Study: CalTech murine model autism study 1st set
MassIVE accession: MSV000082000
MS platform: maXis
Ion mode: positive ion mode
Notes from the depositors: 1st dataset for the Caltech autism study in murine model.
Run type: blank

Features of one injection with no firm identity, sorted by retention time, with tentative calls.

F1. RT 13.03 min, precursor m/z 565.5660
281.2974 (8), 282.2789 (50, C18H36NO+), 283.2804 (8), 299.3073 (8), 300.3093 (4), 309.3268 (7, C20H41N2+), 310.3111 (47, C20H40NO+), 311.3165 (9), 327.3343 (13, C20H43N2O+), 562.4515 (2), 562.5856 (2), 563.3641 (3), 565.5668 (100, C36H73N2O2+ precursor)
What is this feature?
Best ion formula, uncertain: C36H73N2O2+. The call may need more than this one scan. Estimated probability 0.81.
Ranked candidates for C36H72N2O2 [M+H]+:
- N-[2-(hexadecanoylamino)ethyl]octadecanamide, CCCCCCCCCCCCCCCCCC(=O)NCCNC(=O)CCCCCCCCCCCCCCC (0.11)
- CCCCCCCCCCCCCCCC(=O)NCCN(CC)C(=O)CCCCCCCCCCCCCCC (in silico) (0.05)
- other (0.84)

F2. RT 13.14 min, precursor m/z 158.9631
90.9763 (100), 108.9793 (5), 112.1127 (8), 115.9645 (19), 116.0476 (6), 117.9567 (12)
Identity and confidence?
Likely inorganic or metal-containing ion. Estimated probability 0.80.

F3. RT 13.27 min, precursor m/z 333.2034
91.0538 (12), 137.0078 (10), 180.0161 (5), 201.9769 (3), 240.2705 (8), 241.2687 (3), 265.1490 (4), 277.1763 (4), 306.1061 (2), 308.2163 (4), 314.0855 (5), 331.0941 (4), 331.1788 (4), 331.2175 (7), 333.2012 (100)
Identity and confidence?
Best ion formula, uncertain: C18H30NaO4+. The call may need more than this one scan.

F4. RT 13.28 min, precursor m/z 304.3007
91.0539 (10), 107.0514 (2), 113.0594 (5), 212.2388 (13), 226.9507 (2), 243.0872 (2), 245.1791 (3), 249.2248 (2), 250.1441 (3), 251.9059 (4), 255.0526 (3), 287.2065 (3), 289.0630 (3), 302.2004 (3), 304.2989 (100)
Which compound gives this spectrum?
Composition C21H38N+; not identified further.

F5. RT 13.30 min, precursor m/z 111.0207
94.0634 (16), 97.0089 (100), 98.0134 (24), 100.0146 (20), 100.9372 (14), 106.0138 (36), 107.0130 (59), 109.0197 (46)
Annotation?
Best ion formula, uncertain: C2H8O3P+. This scan alone may not settle the call.

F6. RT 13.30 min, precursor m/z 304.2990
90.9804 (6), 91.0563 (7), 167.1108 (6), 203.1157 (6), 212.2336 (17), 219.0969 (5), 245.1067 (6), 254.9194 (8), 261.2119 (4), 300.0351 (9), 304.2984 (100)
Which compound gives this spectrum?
Best ion formula, uncertain: C21H38N+.

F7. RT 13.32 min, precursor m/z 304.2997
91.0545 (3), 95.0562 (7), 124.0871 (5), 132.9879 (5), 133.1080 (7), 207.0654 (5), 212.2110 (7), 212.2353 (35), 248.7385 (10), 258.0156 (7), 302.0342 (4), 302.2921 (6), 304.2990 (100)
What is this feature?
Composition C21H38N+; not identified further.

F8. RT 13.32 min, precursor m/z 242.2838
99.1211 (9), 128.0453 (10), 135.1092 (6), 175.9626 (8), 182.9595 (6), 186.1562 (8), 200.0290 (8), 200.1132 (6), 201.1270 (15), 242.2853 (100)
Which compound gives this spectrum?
Best ion formula, uncertain: C16H36N+.

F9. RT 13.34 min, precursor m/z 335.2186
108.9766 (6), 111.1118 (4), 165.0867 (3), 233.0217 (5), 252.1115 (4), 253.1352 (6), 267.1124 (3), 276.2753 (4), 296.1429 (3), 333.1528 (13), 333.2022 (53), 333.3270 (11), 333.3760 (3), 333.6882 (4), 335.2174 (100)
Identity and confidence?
Best ion formula, uncertain: C18H32NaO4+.

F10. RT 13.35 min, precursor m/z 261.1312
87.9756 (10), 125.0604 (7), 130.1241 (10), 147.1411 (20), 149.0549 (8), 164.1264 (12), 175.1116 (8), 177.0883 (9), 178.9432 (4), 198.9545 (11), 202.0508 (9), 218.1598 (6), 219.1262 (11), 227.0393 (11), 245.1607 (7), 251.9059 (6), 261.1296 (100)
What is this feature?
Unknown.

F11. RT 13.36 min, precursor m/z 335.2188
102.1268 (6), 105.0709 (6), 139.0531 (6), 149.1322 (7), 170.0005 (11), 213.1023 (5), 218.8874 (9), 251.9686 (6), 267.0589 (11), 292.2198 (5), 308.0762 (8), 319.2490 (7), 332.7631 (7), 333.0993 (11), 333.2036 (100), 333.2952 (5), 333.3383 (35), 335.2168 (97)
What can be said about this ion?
Best ion formula, uncertain: C18H32NaO4+.

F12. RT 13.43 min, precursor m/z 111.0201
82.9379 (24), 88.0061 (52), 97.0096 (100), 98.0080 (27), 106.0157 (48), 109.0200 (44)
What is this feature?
Best ion formula, uncertain: C2H8O3P+. This scan alone may not settle the call.

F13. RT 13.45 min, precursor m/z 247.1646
124.0862 (100, C6H10N3+ loss of C6H9N3), 125.0877 (7), 138.9788 (7), 165.1111 (15), 171.8977 (12), 206.1377 (8, C10H16N5+ loss of C2H3N), 228.2297 (4), 247.1676 (9, C12H19N6+ precursor)
Annotation?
Best ion formula, uncertain: C12H19N6+. This scan alone may not settle the call. Estimated probability 0.73.

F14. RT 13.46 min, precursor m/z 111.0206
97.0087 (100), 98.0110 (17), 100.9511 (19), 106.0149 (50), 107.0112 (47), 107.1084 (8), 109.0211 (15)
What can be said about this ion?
Best ion formula, uncertain: C2H8O3P+. This scan alone may not settle the call.

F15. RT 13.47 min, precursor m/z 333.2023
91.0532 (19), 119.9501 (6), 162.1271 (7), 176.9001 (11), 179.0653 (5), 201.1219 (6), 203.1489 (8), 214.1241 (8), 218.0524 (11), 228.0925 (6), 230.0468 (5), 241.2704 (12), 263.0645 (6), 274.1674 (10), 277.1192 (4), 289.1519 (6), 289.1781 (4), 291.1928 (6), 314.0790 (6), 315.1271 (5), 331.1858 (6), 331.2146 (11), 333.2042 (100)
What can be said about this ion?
Losses from the precursor: C2H2O to 291.1928. Low-mass fragments fit 162.1271 C11H16N+.

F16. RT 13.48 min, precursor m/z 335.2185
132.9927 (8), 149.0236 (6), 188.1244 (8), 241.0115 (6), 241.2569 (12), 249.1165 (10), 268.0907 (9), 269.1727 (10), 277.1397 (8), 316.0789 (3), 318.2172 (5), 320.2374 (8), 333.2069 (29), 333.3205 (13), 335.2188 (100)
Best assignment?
Best ion formula, uncertain: C18H32NaO4+. This scan alone may not settle the call.
